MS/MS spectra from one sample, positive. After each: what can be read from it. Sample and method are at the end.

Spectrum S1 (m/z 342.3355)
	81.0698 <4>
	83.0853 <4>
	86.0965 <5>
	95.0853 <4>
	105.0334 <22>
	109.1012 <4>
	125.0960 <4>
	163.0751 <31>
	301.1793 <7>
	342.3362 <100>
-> By mass alone: 125.0960 C8H13O+, 109.1012 C8H13+, 95.0853 C7H11+, 86.0965 C5H12N+, 83.0853 C6H11+, 81.0698 C6H9+. Commonly read as 86.0965 (leucine or isoleucine immonium), though other structures fit. Formula candidates: C21H44NO2+ 0.43. tR 5.6 min.

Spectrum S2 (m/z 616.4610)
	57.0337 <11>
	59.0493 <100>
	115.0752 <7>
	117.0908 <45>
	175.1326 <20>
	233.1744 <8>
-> [M+NH4]+ of C30H62O11, probably PPG (10), CC(O)COC(C)COC(C)COC(C)COC(C)COC(C)COC(C)COC(C)COC(C)COC(C)CO. tR 5.5 min.
Ranked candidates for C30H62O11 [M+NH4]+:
  PPG (10), CC(O)COC(C)COC(C)COC(C)COC(C)COC(C)COC(C)COC(C)COC(C)COC(C)CO, p=81%
  CC(O)COC(C)COC(C)COC(C)COC(C)COCC(C)OCC(C)OCC(C)OCC(C)OCC(C)O, p=6%
  something else, p=13%
Peak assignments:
  57.0337: C3H5O+
  59.0493: C3H7O+
  115.0752: C6H11O2+
  117.0908: C6H13O2+
  175.1326: C9H19O3+
  233.1744: C12H25O4+

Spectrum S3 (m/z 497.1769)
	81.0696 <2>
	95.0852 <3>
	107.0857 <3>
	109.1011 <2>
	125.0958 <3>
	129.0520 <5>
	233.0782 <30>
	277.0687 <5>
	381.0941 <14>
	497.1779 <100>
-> Tentative composition C25H30NaO9+. A better scan would help confirm this. tR 5.6 min.
Peak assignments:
  81.0696: C6H9+
  95.0852: C7H11+
  107.0857: C8H11+
  109.1011: C8H13+
  125.0958: C8H13O+
  129.0520: C4H10NaO3+
  233.0782: C11H14NaO4+
  277.0687: C12H14NaO6+
  381.0941: C19H18NaO7+
  497.1779: C25H30NaO9+ precursor

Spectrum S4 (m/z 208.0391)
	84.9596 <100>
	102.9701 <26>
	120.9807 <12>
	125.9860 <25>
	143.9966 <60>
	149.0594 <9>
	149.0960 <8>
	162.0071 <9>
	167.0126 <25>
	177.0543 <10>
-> Reads as inorganic or metal-containing ion. tR 5.5 min.

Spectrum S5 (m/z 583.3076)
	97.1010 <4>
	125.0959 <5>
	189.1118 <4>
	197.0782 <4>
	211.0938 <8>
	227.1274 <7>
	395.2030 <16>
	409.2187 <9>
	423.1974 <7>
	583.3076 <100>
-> Tentative composition C28H48NaO11+. tR 5.5 min.
Peak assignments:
  97.1010: C7H13+
  125.0959: C8H13O+
  189.1118: C9H17O4+
  197.0782: C8H14NaO4+
  211.0938: C9H16NaO4+
  227.1274: C12H19O4+
  395.2030: C19H32NaO7+
  409.2187: C20H34NaO7+
  423.1974: C20H32NaO8+
  583.3076: C28H48NaO11+ precursor

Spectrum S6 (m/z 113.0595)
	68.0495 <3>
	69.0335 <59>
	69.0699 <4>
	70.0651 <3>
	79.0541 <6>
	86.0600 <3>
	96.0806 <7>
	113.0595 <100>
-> [M+H-H2O]+ of C6H10O3; best candidate, uncertain: (Hydroxyethyl)methacrylate, C=C(C)C(=O)OCCO. tR 5.6 min.
Ranked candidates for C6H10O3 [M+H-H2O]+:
  (Hydroxyethyl)methacrylate, C=C(C)C(=O)OCCO, p=67%
  something else, p=33%
Peak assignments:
  69.0335: C4H5O+
  69.0699: C5H9+
  113.0595: C6H9O2+ precursor

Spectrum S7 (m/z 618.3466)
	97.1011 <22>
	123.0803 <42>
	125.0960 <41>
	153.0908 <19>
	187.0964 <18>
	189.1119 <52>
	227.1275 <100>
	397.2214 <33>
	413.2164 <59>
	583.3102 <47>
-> Tentative composition C30H52NO12+. This ion alone may not settle the call. tR 5.6 min.
Peak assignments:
  97.1011: C7H13+
  123.0803: C8H11O+
  125.0960: C8H13O+
  153.0908: C9H13O2+
  187.0964: C9H15O4+
  189.1119: C9H17O4+
  227.1275: C12H19O4+
  397.2214: C21H33O7+
  413.2164: C21H33O8+
  583.3102: C30H47O11+

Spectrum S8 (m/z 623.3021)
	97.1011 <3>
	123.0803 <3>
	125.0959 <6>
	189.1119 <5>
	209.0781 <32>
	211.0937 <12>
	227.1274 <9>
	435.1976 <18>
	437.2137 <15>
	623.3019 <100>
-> Tentative composition C30H48NaO12+. tR 5.7 min.
Peak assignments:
  97.1011: C7H13+
  123.0803: C8H11O+
  125.0959: C8H13O+
  189.1119: C9H17O4+
  209.0781: C9H14NaO4+
  211.0937: C9H16NaO4+
  227.1274: C12H19O4+
  435.1976: C21H32NaO8+
  437.2137: C21H34NaO8+
  623.3019: C30H48NaO12+ precursor

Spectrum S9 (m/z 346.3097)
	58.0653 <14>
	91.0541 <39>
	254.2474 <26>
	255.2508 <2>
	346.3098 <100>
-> Tentatively CC(=O)CCCCCCCCCCCC[N+](C)(C)Cc1ccccc1 or a related isomer (C23H40NO, [M]+). Likely class: Benzene and substituted derivatives. tR 5.6 min.
Ranked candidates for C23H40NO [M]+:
  CC(=O)CCCCCCCCCCCC[N+](C)(C)Cc1ccccc1, p=62%
  something else, p=38%
Peak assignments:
  58.0653: C3H8N+
  91.0541: C7H7+
  254.2474: C16H32NO+
  346.3098: C23H40NO+ precursor

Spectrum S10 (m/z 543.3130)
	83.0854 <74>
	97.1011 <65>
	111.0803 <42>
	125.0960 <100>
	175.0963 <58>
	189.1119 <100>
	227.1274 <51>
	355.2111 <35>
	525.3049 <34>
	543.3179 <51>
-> By mass alone: 125.0960 C8H13O+, 111.0803 C7H11O+, 97.1011 C7H13+, 83.0854 C6H11+. Formula candidates: C26H48NaO10+ 0.32. tR 5.5 min.

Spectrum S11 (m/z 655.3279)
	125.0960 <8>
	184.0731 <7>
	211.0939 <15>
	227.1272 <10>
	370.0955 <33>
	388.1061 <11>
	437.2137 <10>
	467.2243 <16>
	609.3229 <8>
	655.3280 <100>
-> Tentative composition C31H52NaO13+. This ion alone may not settle the call. tR 5.6 min.
Peak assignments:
  125.0960: C8H13O+
  184.0731: C9H12O4+•
  211.0939: C9H16NaO4+
  227.1272: C12H19O4+
  437.2137: C21H34NaO8+
  467.2243: C22H36NaO9+
  609.3229: C30H50NaO11+
  655.3280: C31H52NaO13+ precursor

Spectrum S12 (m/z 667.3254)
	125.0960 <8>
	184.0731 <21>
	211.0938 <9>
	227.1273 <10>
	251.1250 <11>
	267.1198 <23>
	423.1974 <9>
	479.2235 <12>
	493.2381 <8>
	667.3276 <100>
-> By mass alone: 125.0960 C8H13O+. tR 5.6 min.

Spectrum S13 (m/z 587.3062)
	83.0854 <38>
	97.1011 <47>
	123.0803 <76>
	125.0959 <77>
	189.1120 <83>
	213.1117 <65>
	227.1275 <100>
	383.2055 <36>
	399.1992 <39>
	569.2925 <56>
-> Likely formula C29H46O12 ([M+H]+, ion C29H47O12+). tR 5.5 min.
Peak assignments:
  83.0854: C6H11+
  97.1011: C7H13+
  123.0803: C8H11O+
  125.0959: C8H13O+
  189.1120: C9H17O4+
  213.1117: C11H17O4+
  227.1275: C12H19O4+
  383.2055: C20H31O7+

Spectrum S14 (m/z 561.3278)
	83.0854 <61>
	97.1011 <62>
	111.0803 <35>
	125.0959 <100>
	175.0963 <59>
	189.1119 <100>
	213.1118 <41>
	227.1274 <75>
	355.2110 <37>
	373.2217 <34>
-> Tentative composition C28H49O11+. tR 5.5 min.
Peak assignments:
  83.0854: C6H11+
  97.1011: C7H13+
  111.0803: C7H11O+
  125.0959: C8H13O+
  175.0963: C8H15O4+
  189.1119: C9H17O4+
  213.1118: C11H17O4+
  227.1274: C12H19O4+
  355.2110: C19H31O6+
  373.2217: C19H33O7+

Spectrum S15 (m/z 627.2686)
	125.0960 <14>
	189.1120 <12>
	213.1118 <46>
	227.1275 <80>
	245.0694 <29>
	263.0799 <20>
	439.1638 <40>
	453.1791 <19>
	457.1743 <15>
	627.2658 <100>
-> [2M+H]+ of C18H19NO4; best candidate, uncertain: Coumarin 314, CCOC(=O)c1cc2cc3c4c(c2oc1=O)CCCN4CCC3. This ion alone may not settle the call. tR 5.6 min.
Peak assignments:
  125.0960: C8H13O+
  189.1120: C9H17O4+
  213.1118: C11H17O4+
  227.1275: C12H19O4+
  439.1638: C27H23N2O4+
  453.1791: C28H25N2O4+
  457.1743: C27H25N2O5+
  627.2658: C36H39N2O8+ precursor

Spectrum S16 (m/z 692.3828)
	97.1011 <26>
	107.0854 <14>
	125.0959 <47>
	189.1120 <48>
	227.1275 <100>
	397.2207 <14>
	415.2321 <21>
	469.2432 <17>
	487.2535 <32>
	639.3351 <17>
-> By mass alone: 125.0959 C8H13O+, 107.0854 C8H11+, 97.1011 C7H13+. Formula candidates: C33H58NO14+ 0.17. tR 5.6 min.

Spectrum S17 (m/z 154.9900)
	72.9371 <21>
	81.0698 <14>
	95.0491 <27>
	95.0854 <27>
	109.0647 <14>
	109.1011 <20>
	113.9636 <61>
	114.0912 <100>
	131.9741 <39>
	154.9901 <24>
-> Reads as iron adduct ion (FeC4H7N2O+). A better scan would help confirm this. tR 5.7 min.

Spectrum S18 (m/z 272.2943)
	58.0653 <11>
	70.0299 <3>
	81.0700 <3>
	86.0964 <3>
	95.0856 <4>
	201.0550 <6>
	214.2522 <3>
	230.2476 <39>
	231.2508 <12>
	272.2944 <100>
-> Likely formula C17H38NO ([M]+, ion C17H38NO+). tR 5.6 min.
Peak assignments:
  58.0653: C3H8N+
  81.0700: C6H9+
  86.0964: C5H12N+
  95.0856: C7H11+
  214.2522: C14H32N+
  230.2476: C14H32NO+
  272.2944: C17H38NO+ precursor

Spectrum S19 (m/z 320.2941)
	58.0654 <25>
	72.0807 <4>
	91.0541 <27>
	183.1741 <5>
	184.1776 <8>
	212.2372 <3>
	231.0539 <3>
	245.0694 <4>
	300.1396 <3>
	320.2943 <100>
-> Likely formula C21H38NO ([M]+, ion C21H38NO+). Likely class: Benzene and substituted derivatives. tR 5.5 min.
Ranked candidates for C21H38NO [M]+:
  benzyl-(2-hydroxydodecyl)-dimethylazanium, CCCCCCCCCCC(O)C[N+](C)(C)Cc1ccccc1, p=30%
  benzyl-(3-hydroxydodecyl)-dimethylazanium, CCCCCCCCCC(O)CC[N+](C)(C)Cc1ccccc1, p=6%
  something else, p=64%
Peak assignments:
  58.0654: C3H8N+
  72.0807: C4H10N+
  91.0541: C7H7+
  183.1741: C12H23O+
  212.2372: C14H30N+
  320.2943: C21H38NO+ precursor

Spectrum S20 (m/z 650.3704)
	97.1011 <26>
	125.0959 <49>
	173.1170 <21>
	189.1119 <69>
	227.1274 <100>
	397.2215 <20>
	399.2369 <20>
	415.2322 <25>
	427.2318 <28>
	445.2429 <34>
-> By mass alone: 173.1170 C9H17O3+, 125.0959 C8H13O+, 97.1011 C7H13+. tR 5.5 min.

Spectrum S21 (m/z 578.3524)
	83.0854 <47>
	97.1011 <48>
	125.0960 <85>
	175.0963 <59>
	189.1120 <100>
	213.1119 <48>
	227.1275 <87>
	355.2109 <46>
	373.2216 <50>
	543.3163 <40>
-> Tentative composition C28H52NO11+. tR 5.5 min.
Peak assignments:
  83.0854: C6H11+
  97.1011: C7H13+
  125.0960: C8H13O+
  175.0963: C8H15O4+
  189.1120: C9H17O4+
  213.1119: C11H17O4+
  227.1275: C12H19O4+
  355.2109: C19H31O6+
  373.2216: C19H33O7+
  543.3163: C28H47O10+

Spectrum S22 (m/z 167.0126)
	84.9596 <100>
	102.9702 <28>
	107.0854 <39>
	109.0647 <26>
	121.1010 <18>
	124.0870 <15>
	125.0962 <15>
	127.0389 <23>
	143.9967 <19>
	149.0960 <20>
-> Reads as calcium adduct ion (CaC5H7N2O2+). A better scan would help confirm this. tR 5.6 min.

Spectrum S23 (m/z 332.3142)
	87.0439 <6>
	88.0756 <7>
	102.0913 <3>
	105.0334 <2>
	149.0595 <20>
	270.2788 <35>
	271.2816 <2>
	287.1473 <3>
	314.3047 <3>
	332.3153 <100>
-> Tentative composition C19H42NO3+. tR 5.6 min.
Peak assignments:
  87.0439: C4H7O2+
  270.2788: C17H36NO+
  314.3047: C19H40NO2+
  332.3153: C19H42NO3+ precursor

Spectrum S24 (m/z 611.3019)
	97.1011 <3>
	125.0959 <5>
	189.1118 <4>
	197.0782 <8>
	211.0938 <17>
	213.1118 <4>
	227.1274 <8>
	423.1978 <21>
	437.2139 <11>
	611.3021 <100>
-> Tentative composition C29H48NaO12+. tR 5.6 min.
Peak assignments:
  97.1011: C7H13+
  125.0959: C8H13O+
  189.1118: C9H17O4+
  197.0782: C8H14NaO4+
  211.0938: C9H16NaO4+
  213.1118: C11H17O4+
  227.1274: C12H19O4+
  423.1978: C20H32NaO8+
  437.2139: C21H34NaO8+
  611.3021: C29H48NaO12+ precursor

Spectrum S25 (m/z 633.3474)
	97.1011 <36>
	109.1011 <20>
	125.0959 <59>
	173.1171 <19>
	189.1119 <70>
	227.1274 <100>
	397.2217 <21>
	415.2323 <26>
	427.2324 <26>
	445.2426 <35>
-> Tentative composition C31H53O13+. This ion alone may not settle the call. tR 5.5 min.
Peak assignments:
  97.1011: C7H13+
  109.1011: C8H13+
  125.0959: C8H13O+
  173.1171: C9H17O3+
  189.1119: C9H17O4+
  227.1274: C12H19O4+
  397.2217: C21H33O7+
  415.2323: C21H35O8+
  427.2324: C22H35O8+
  445.2426: C22H37O9+

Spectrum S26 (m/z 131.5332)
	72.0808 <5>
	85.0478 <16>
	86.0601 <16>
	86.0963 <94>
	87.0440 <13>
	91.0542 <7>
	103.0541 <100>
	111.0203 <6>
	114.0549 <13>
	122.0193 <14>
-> No confident match or formula. tR 5.5 min.

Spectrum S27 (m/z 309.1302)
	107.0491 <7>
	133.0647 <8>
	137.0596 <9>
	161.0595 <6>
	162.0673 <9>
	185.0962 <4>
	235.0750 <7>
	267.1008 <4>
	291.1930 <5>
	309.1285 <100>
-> By mass alone: 137.0596 C8H9O2+, 107.0491 C7H7O+. tR 5.4 min.

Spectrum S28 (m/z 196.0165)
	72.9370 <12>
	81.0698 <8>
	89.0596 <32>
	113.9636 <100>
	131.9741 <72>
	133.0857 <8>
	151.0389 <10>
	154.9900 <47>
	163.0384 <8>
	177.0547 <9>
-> Reads as iron adduct ion (FeC6H10N3O+). tR 5.5 min.

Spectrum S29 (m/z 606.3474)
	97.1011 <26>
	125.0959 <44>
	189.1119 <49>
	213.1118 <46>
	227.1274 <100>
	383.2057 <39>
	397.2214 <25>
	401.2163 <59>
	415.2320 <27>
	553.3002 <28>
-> Tentative composition C29H52NO12+. tR 5.6 min.
Peak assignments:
  97.1011: C7H13+
  125.0959: C8H13O+
  189.1119: C9H17O4+
  213.1118: C11H17O4+
  227.1274: C12H19O4+
  383.2057: C20H31O7+
  397.2214: C21H33O7+
  401.2163: C20H33O8+
  415.2320: C21H35O8+
  553.3002: C29H45O10+

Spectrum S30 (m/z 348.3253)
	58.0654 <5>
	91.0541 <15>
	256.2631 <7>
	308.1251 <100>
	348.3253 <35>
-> Composition C23H42NO+; not identified further. A better scan would help confirm this. Some main peaks are unassigned, so the spectrum may be mixed. tR 5.6 min.

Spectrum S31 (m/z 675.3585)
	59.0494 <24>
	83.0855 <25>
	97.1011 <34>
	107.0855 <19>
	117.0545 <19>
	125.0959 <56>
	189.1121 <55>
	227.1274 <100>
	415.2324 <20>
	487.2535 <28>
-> Likely formula C33H54O14 ([M+H]+, ion C33H55O14+). A better scan would help confirm this. tR 5.6 min.
Peak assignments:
  59.0494: C3H7O+
  83.0855: C6H11+
  97.1011: C7H13+
  107.0855: C8H11+
  117.0545: C5H9O3+
  125.0959: C8H13O+
  189.1121: C9H17O4+
  227.1274: C12H19O4+
  415.2324: C21H35O8+
  487.2535: C24H39O10+

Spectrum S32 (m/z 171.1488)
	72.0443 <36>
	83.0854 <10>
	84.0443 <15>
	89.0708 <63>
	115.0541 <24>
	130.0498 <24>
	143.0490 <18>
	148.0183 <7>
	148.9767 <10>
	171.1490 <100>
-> Likely formula C9H18N2O ([M+H]+, ion C9H19N2O+). tR 5.6 min.
Ranked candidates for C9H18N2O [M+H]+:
  3-Cyclohexyl-1,1-dimethylurea, CN(C)C(=O)NC1CCCCC1, p=14%
  something else, p=86%
Peak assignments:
  72.0443: C3H6NO+
  83.0854: C6H11+
  84.0443: C4H6NO+
  89.0708: C3H9N2O+
  171.1490: C9H19N2O+ precursor

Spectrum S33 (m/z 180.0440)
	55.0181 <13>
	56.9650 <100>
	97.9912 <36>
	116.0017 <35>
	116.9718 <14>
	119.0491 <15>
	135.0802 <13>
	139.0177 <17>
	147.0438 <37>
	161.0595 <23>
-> By mass alone: 55.0181 C3H3O+. tR 5.6 min.

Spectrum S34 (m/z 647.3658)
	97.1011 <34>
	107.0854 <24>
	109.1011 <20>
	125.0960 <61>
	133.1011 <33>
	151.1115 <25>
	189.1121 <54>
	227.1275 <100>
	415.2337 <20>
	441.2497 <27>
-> Tentative composition C32H55O13+. tR 5.6 min.
Peak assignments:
  97.1011: C7H13+
  107.0854: C8H11+
  109.1011: C8H13+
  125.0960: C8H13O+
  133.1011: C10H13+
  151.1115: C10H15O+
  189.1121: C9H17O4+
  227.1275: C12H19O4+

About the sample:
Source given for the study: built environment
Mass spectrometer: Q Exactive
Preparation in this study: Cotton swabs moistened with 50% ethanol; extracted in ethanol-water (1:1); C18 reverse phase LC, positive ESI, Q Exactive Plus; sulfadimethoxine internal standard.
Surface location: microwave_table
Material: plastic surface swab
Extract: 50% ethanol
Method: C18 positive ESI Q Exactive Plus
Setting: research building
Study: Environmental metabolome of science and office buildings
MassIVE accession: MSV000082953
